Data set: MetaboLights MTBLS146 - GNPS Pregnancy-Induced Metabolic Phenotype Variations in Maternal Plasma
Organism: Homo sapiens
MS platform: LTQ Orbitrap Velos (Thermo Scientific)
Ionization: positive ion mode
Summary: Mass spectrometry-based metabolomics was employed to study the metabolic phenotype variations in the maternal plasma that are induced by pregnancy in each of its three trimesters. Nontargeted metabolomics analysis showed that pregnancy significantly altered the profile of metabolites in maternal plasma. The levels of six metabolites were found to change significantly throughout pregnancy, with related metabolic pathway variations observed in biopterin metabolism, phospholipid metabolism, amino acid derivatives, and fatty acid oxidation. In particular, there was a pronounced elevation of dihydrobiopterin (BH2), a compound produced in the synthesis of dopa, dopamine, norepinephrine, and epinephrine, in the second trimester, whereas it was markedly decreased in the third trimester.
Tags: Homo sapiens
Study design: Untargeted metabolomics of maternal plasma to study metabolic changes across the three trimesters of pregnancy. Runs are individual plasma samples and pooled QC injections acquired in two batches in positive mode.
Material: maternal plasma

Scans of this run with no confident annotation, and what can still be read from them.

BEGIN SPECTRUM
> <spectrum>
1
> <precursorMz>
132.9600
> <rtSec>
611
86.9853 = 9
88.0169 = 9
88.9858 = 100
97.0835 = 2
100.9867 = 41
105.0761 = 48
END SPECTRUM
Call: Likely inorganic or metal-containing ion. A better scan would help confirm this. (p = 0.78)

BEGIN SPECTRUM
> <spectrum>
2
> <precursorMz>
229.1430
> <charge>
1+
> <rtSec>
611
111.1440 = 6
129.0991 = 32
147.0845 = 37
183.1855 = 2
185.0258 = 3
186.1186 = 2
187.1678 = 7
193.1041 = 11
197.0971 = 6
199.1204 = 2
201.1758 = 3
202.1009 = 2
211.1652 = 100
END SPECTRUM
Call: Ion formula probably C12H21O4+. A better scan would help confirm this. Much of the strong signal is not assigned to this ion.

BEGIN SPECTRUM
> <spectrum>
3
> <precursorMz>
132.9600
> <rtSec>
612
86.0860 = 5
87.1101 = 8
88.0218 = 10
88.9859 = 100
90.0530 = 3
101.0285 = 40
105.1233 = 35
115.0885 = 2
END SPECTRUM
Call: Likely inorganic or metal-containing ion. A better scan would help confirm this. (p = 0.78)

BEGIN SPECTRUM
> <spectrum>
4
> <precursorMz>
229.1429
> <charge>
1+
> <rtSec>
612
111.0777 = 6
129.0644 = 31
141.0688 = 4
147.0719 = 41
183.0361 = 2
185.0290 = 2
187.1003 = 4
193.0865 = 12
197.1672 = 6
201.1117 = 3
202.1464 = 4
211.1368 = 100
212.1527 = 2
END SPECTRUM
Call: Ion formula probably C12H21O4+. A better scan would help confirm this. Much of the strong signal is not assigned to this ion.

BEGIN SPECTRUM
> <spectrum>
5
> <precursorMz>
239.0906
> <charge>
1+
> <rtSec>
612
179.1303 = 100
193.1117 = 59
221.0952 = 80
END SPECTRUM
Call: Ion formula probably C12H15O5+. A better scan would help confirm this. Much of the strong signal is not assigned to this ion.

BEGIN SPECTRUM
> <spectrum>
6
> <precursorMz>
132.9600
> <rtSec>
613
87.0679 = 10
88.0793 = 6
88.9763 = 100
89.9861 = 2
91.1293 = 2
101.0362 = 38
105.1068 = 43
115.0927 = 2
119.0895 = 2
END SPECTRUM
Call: Likely inorganic or metal-containing ion. A better scan would help confirm this. (p = 0.78)

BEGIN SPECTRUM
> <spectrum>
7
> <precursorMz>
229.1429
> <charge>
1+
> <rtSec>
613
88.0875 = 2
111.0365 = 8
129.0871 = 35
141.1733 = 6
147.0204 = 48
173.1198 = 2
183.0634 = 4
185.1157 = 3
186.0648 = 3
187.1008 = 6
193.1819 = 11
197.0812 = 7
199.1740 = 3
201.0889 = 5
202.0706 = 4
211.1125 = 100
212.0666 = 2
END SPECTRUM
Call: Ion formula probably C12H21O4+. A better scan would help confirm this. Much of the strong signal is not assigned to this ion.

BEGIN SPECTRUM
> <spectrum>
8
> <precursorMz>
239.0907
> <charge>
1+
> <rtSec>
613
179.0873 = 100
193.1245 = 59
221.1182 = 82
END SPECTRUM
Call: Ion formula probably C12H15O5+. A better scan would help confirm this. Much of the strong signal is not assigned to this ion.

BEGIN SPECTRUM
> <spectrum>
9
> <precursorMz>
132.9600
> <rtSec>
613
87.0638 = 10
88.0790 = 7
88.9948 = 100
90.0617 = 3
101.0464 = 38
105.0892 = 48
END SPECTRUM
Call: Likely inorganic or metal-containing ion. A better scan would help confirm this. (p = 0.78)

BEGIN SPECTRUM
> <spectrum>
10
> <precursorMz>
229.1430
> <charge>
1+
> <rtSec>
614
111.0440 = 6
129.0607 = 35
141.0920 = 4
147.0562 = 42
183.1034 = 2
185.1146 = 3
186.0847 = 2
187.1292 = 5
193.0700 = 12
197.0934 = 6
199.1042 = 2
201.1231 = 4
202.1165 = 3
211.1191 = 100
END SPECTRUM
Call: The ion is C12H21O4+. A better scan would help confirm this. Much of the strong signal is not assigned to this ion.

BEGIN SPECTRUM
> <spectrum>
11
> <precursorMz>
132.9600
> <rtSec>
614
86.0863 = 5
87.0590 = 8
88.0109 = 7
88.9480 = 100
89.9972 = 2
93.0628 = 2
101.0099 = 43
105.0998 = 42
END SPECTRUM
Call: Likely inorganic or metal-containing ion. A better scan would help confirm this. (p = 0.78)

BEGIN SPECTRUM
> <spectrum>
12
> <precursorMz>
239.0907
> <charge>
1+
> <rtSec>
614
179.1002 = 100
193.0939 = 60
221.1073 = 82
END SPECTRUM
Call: Ion formula probably C12H15O5+. A better scan would help confirm this. Much of the strong signal is not assigned to this ion.

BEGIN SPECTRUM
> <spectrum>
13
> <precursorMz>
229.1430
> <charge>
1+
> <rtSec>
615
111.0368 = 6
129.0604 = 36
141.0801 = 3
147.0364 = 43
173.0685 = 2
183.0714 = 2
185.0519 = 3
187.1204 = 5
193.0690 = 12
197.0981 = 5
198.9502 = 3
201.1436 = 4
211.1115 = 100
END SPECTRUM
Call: Ion formula probably C12H21O4+. A better scan would help confirm this. Much of the strong signal is not assigned to this ion.

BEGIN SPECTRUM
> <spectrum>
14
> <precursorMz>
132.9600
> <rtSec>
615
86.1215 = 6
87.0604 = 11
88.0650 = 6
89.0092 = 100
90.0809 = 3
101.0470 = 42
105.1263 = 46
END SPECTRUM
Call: Likely inorganic or metal-containing ion. A better scan would help confirm this. (p = 0.78)

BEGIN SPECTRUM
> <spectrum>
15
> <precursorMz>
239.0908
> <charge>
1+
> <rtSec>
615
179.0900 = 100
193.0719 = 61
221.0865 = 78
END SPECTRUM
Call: Ion formula probably C12H15O5+. A better scan would help confirm this. Much of the strong signal is not assigned to this ion.

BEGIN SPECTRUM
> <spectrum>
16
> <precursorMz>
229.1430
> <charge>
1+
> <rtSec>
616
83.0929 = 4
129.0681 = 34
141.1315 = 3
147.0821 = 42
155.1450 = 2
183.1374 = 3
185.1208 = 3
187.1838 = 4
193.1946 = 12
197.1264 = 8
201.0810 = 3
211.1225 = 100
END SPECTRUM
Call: Ion formula probably C12H21O4+. A better scan would help confirm this. Much of the strong signal is not assigned to this ion.
